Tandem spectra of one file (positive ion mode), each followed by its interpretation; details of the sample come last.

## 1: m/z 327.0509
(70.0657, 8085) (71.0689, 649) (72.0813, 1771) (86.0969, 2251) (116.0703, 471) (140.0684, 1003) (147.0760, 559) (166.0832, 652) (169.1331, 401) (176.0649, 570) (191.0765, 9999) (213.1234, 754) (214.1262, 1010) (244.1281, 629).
By mass alone: 86.0969 C5H12N+, 72.0813 C4H10N+, 70.0657 C4H8N+. Often a marker: 86.0969 (leucine or isoleucine immonium), 70.0657 (proline immonium); isomers are possible. Eluted at 16 s.

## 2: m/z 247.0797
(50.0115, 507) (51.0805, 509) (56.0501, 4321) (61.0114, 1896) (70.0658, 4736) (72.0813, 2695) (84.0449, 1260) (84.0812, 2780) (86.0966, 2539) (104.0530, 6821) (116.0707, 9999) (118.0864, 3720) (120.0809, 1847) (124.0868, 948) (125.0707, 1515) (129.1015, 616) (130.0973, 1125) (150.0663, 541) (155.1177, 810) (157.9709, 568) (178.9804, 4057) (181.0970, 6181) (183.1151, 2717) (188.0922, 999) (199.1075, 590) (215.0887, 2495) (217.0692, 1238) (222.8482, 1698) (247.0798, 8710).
Precursor loses CH2O to 217.0692. By mass alone: 125.0707 C6H9N2O+, 124.0868 C6H10N3+, 116.0707 C5H10NO2+, 84.0812 C5H10N+, 84.0449 C4H6NO+, 72.0813 C4H10N+, 56.0501 C3H6N+. Often a marker: 84.0812 (lysine or pipecolate immonium); isomers are possible. Eluted at 16 s.

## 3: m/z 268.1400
(86.0969, 1842) [C5H12N+] (132.1020, 1060) [C6H14NO2+] (136.0618, 1148) [C5H6N5+] (137.0457, 9999) [C5H5N4O+].
C11H18N5O3+; most likely C11H17N5O3 as [M+H]+. No structure assigned. Class: Carboxylic acids and derivatives. (p = 0.90). Eluted at 20 s.

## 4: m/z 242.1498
(84.0449, 3916) [C4H6NO+] (86.0969, 9999) [C5H12N+] (129.0659, 1044) [C5H9N2O2+] (141.0658, 771) [C6H9N2O2+] (197.1283, 6469) [C10H17N2O2+] (225.1232, 4072) [C11H17N2O3+].
[M+H]+ of C11H19N3O3; a weak lead is CC(C)CC1NC(=O)C(CCC(N)=O)NC1=O or something close to it. Class: Carboxylic acids and derivatives. (p = 0.64). Eluted at 47 s.
Possible structures for C11H19N3O3 [M+H]+ (probability): CC(C)CC1NC(=O)C(CCC(N)=O)NC1=O 64%; 3-(5-butan-2-yl-3,6-dioxopiperazin-2-yl)propanamide, CCC(C)C1NC(=O)C(CCC(N)=O)NC1=O (in silico) 3%; not listed 33%

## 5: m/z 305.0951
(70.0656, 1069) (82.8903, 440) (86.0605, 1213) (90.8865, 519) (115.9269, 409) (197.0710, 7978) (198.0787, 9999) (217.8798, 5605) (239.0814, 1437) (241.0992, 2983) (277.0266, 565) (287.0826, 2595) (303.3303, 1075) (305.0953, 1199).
By mass alone: 86.0605 C4H8NO+, 70.0656 C4H8N+. Eluted at 51 s.

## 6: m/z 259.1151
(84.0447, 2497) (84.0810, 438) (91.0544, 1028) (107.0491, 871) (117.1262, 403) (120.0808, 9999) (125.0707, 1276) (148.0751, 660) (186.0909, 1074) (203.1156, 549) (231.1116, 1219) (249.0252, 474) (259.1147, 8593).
By mass alone: 125.0707 C6H9N2O+, 120.0808 C8H10N+, 107.0491 C7H7O+, 91.0544 C7H7+, 84.0447 C4H6NO+. Often a marker: 120.0808 (phenylalanine immonium), 84.0447 (glutamate or glutamine fragment); isomers are possible. Candidate ion formulas, none certain: C8H15N6O4+ (score 0.13, explains 68%). Eluted at 63 s.

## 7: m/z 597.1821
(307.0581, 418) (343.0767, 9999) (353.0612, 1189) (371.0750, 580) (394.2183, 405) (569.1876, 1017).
Precursor loses CO to 569.1876. Candidate ion formulas, none certain: C28H29N4O11+ (score 0.10, explains 73%). Eluted at 137 s.

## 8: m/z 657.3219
(70.0656, 1981) [C4H8N+] (108.8686, 646) (221.1314, 2284) (221.1576, 1261) (274.1519, 779) (362.1658, 1189) [C11H25N5NaO7+] (402.0997, 657) (459.2208, 1791) (508.5717, 721) (556.2737, 4145) [C26H39N5NaO7+] (595.3196, 2815) (657.3204, 9999) [C30H46N6NaO9+ (precursor)].
Ion formula probably C30H46N6NaO9+. This scan alone may not settle the call. (p = 0.69). Eluted at 139 s.

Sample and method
Listed for the study as a whole: Botrytis cinerea, Bacillus subtilis
Acquired on: Q Exactive HF
Preparation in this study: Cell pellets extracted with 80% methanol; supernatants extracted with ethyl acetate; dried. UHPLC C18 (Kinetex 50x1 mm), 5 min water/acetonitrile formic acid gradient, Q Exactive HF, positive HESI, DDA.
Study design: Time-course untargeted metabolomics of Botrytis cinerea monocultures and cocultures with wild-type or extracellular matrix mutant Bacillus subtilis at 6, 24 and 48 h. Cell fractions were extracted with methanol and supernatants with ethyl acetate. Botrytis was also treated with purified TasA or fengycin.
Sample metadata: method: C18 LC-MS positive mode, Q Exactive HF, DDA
Project: Botrytis-Bacillus - Interaction
Keywords: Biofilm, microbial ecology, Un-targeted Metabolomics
